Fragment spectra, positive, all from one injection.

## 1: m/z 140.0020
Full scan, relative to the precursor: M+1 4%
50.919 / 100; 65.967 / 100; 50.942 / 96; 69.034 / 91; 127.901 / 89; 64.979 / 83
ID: Likely inorganic or metal-containing ion. Eluted at 0.6 min. CE 35.

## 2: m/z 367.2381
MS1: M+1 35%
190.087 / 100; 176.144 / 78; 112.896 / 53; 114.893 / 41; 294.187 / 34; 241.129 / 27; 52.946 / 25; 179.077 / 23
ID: [M+H]+ of C23H30N2O2; probably 2-Benzyl-2-dimethylamino-1-(4-morpholinophenyl)-1-butanone, CCC(Cc1ccccc1)(C(=O)c1ccc(N2CCOCC2)cc1)N(C)C or a near isomer. Class: Oxazinanes. Eluted at 0.8 min. CE 35.
Annotated peaks: 294.187 = C20H24NO+ (loss of C3H7NO); 190.087 = C11H12NO2+ (loss of C12H19N); 176.144 = C12H18N+ (loss of C11H13NO2)
Candidates for C23H30N2O2 [M+H]+, with the chance of each: 2-Benzyl-2-dimethylamino-1-(4-morpholinophenyl)-1-butanone, CCC(Cc1ccccc1)(C(=O)c1ccc(N2CCOCC2)cc1)N(C)C, p=0.49; not listed, p=0.51

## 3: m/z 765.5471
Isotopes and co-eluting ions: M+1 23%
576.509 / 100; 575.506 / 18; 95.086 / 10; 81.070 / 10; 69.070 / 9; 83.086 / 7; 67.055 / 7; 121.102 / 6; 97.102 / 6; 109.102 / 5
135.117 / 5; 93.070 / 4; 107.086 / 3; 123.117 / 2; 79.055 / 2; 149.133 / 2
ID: Ion formula probably C40H79NO10P+. The selected precursor is its M+1 isotope peak. Eluted at 1.0 min. CE 35.

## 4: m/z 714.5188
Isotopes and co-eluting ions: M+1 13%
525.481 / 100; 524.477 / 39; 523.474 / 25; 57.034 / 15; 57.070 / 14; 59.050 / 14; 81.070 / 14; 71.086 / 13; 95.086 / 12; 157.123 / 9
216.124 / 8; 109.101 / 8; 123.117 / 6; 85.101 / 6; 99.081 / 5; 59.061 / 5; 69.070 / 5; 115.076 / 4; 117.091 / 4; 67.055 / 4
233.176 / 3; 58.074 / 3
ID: Unassigned. Eluted at 1.0 min. CE 35.

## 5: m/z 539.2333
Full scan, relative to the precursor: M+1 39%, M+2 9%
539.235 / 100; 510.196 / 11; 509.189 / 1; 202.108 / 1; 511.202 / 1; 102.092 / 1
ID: Tentatively CCN(c1ccc(C)cc1)c1ccc2c(c1)Oc1cc(C)c(Nc3ccccc3)cc1C21OC(=O)c2ccccc21 or a related isomer (C36H30N2O3, [M+H]+). Class: Benzopyrans. Eluted at 1.1 min. CE 35.
Annotated peaks: 539.235 = C36H31N2O3+ precursor; 510.196 = C34H26N2O3+•; 509.189 = C34H25N2O3+ (loss of C2H6); 102.092 = C5H12NO+
Candidates for C36H30N2O3 [M+H]+, with the chance of each: CCN(c1ccc(C)cc1)c1ccc2c(c1)Oc1cc(C)c(Nc3ccccc3)cc1C21OC(=O)c2ccccc21, p=0.29; CCN(c1ccc(C)cc1)c1ccc2c(c1)Oc1ccc(Nc3ccc(C)cc3)cc1C21OC(=O)c2ccccc21, p=0.06; not listed, p=0.65

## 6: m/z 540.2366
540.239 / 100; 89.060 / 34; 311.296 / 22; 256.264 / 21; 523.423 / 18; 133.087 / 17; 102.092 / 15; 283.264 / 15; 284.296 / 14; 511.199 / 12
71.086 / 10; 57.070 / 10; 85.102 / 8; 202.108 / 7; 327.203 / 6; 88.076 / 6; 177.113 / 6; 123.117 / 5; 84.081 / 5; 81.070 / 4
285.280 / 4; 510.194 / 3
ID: Ion formula probably C36H31N2O3+. The selected precursor is its M+1 isotope peak. The spectrum may be mixed. Eluted at 1.1 min. CE 35.

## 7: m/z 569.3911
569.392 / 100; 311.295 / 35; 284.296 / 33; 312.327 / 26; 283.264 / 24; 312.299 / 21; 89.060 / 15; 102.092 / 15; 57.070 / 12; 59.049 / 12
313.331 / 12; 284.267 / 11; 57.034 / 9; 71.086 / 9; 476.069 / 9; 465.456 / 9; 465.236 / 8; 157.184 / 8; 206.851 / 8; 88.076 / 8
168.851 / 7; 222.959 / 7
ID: No confident match or formula. Eluted at 1.1 min. CE 35.

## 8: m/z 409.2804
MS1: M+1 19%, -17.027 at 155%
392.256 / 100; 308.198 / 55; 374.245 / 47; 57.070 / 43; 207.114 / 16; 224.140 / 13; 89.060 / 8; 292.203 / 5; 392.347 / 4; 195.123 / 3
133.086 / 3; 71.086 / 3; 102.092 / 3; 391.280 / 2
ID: Ion formula probably C21H37N4O4+. Eluted at 1.1 min. CE 35.
Annotated peaks: 392.256 = C21H34N3O4+ (loss of NH3); 374.245 = C21H32N3O3+ (loss of H2O + NH3); 308.198 = C16H26N3O3+ (loss of C5H11NO); 292.203 = C16H26N3O2+ (loss of C5H11NO2); 224.140 = C11H18N3O2+ (loss of C10H19NO2); 207.114 = C11H15N2O2+; 57.070 = C4H9+
Candidates for C21H33N3O4 [M+NH4]+, with the chance of each: CC(C)(C)C(=O)Nc1cc(NC(=O)C(C)(C)C)c(O)c(NC(=O)C(C)(C)C)c1 (in silico), p=0.17; not listed, p=0.83

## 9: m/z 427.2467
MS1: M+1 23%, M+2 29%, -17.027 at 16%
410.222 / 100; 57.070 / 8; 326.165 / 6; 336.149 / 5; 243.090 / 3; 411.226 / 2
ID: Formula candidates: C25H32N4NaO+ 0.14. Mass differences fit NH3 to 410.222. Eluted at 1.1 min. CE 35.

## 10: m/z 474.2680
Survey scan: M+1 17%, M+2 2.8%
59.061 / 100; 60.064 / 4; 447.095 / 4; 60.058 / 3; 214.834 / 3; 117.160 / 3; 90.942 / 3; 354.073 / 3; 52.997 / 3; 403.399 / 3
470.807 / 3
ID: Formula candidates: C18H40N3O11+ 0.21. Eluted at 1.3 min. CE 35.

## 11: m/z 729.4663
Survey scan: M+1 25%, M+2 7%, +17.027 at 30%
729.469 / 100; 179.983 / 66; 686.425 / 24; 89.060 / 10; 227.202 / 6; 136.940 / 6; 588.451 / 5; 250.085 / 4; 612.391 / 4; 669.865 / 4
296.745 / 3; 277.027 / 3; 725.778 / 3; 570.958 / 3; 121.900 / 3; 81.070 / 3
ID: Formula candidates: C34H70N2O12P+ 0.48. Eluted at 1.4 min. CE 35.

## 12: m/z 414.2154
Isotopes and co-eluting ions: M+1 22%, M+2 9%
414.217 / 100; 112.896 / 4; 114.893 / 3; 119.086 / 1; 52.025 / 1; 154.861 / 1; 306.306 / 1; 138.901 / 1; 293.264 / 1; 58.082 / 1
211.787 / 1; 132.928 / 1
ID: Ion formula probably C21H33KN3O3+. Another ion of the same compound would help confirm this. Eluted at 1.6 min. CE 35.

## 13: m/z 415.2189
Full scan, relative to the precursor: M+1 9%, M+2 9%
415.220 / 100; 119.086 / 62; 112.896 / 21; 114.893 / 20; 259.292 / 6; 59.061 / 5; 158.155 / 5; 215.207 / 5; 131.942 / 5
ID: Unknown. Eluted at 1.7 min. CE 35.

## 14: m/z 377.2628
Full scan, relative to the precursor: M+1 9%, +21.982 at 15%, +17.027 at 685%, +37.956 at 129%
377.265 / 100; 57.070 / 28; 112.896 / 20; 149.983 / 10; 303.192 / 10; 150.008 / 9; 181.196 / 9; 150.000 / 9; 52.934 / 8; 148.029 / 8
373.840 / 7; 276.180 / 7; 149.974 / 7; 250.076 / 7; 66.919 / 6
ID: Composition C21H34N3O3+; not identified further. The selected precursor is its M+1 isotope peak. Eluted at 1.7 min. CE 35.

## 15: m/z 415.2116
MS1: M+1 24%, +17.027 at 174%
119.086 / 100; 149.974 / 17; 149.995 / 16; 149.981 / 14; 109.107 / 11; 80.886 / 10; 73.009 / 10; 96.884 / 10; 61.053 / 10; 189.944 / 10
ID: Ion formula probably C24H31O6+. Eluted at 2.2 min. CE 35.
Annotated peaks: 119.086 = C9H11+
Candidates, with the chance of each: Schizandrin, COc1cc2c(c(OC)c1OC)-c1c(cc(OC)c(OC)c1OC)CC(C)(O)C(C)C2 as [M+H-H2O]+, p=0.37; Dimethyldibenzylidene sorbitol, Cc1ccc(C2OC3COC(c4ccc(C)c(C)c4)OC3C(C(O)CO)O2)cc1C as [M+H]+, p=0.07; CCc1ccc(C2OC3COC(c4ccc(CC)cc4)OC3C(C(O)CO)O2)cc1 as [M+H]+, p=0.03; not listed, p=0.53

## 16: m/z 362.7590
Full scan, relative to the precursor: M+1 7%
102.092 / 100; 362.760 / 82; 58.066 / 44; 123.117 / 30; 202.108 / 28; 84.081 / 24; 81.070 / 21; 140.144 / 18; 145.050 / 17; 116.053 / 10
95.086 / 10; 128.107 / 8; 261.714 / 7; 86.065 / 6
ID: Likely multiply charged ion. Another ion of the same compound would help confirm this. Eluted at 2.3 min. CE 35.

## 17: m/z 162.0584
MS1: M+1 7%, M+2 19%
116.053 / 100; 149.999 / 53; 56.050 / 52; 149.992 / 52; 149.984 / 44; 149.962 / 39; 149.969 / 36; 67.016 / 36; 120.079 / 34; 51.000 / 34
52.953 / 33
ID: Ion formula probably C6H12NO2S+. Some main peaks are unassigned, so the spectrum may be mixed. Eluted at 3.0 min. CE 35.

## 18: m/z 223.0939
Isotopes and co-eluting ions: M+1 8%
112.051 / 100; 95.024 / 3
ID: Composition C8H11N6O2+; not identified further. Class: Diazines. Eluted at 3.0 min. CE 35.
Annotated peaks: 112.051 = C4H6N3O+ (loss of C4H5N3O)

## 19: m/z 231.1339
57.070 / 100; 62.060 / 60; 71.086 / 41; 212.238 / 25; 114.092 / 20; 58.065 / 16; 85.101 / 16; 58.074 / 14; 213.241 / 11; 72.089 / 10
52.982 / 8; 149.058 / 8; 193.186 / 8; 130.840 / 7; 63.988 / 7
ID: Ion formula probably C10H19N2O4+. The spectrum may be mixed. Eluted at 3.2 min. CE 35.
Annotated peaks: 114.092 = C6H12NO+ (loss of C4H7NO3); 85.101 = C6H13+ (loss of C4H6N2O4); 71.086 = C5H11+ (loss of C5H8N2O4); 62.060 = C2H8NO+ (loss of C8H11NO3); 58.065 = C3H8N+ (loss of C7H11NO4); 57.070 = C4H9+ (loss of C6H10N2O4)

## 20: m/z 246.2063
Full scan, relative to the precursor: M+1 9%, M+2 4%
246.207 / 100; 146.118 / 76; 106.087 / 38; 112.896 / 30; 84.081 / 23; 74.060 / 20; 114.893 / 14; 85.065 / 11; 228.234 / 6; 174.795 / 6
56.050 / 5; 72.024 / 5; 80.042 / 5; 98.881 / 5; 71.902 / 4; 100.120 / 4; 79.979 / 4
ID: Ion C13H28NO3+, likely [M+H]+ of C13H27NO3; structure open. Eluted at 3.2 min. CE 35.
Annotated peaks: 246.207 = C13H28NO3+ precursor; 146.118 = C7H16NO2+ (loss of C6H12O); 106.087 = C4H12NO2+ (loss of C9H16O); 85.065 = C5H9O+ (loss of C8H19NO2); 84.081 = C5H10N+ (loss of C8H18O3); 74.060 = C3H8NO+ (loss of C10H20O2); 56.050 = C3H6N+ (loss of C10H22O3)
Candidates for C13H27NO3 [M+H]+, with the chance of each: CC1(C)CC(O)CC(C)(C)N1CCOCCO (in silico), p=0.14; CC(C)(O)CON1C(C)(C)CC(O)CC1(C)C, p=0.06; CC1(C)CC(O)CC(C)(C)N1C(C)(O)CCO, p=0.05; not listed, p=0.75

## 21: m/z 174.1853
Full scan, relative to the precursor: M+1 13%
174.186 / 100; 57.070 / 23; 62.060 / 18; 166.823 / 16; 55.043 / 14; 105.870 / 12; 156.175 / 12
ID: Ion C10H24NO+, likely [M+H]+ of C10H23NO; structure open. Eluted at 3.3 min. CE 35.
Annotated peaks: 174.186 = C10H24NO+ precursor; 156.175 = C10H22N+ (loss of H2O); 62.060 = C2H8NO+ (loss of C8H16); 57.070 = C4H9+ (loss of C6H15NO)
Candidates for C10H23NO [M+H]+, with the chance of each: 2-(dibutylamino)ethanol, CCCCN(CCO)CCCC, p=0.49; not listed, p=0.51

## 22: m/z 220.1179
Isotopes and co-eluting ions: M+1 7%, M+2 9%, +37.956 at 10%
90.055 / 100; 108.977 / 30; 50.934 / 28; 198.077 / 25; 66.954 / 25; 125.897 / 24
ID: Tentatively pantothenic acid, CC(C)(CO)C(O)C(=O)NCCC(=O)O (C9H17NO5, [M+H]+). Some main peaks are unassigned, so the spectrum may be mixed. Eluted at 3.4 min. CE 35.

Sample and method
Source: Vibrio cholerae
Acquired on: Thermo Fusion Orbitrap
Method: hilic pos
Strain: N16961 background
Material: bacterial cells
Run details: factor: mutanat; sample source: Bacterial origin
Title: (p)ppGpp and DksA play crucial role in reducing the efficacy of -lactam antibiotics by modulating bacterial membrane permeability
